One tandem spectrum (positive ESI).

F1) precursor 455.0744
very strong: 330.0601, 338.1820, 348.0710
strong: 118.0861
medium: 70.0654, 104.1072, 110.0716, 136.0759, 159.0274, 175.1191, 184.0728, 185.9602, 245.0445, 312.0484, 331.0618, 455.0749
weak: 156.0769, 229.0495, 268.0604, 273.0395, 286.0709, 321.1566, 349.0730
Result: Fragments with one fitting formula: 156.0769 C6H10N3O2+, 136.0759 C8H10NO+, 118.0861 C5H12NO2+, 110.0716 C5H8N3+, 104.1072 C5H14NO+, 70.0654 C4H8N+. Often a marker: 110.0716 (histidine immonium), 70.0654 (proline immonium); isomers are possible. No confident formula. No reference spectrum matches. tR 18 s.

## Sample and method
Organism: Mus musculus
Mass spectrometer: Q Exactive
Preparation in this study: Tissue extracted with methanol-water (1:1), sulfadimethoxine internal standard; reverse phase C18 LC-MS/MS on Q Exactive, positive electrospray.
Run details: method: reverse phase C18, positive ESI, Q Exactive; material: stomach; extract: methanol-water (1:1)
Data set: ABX 3D Mouse Plates 1-16
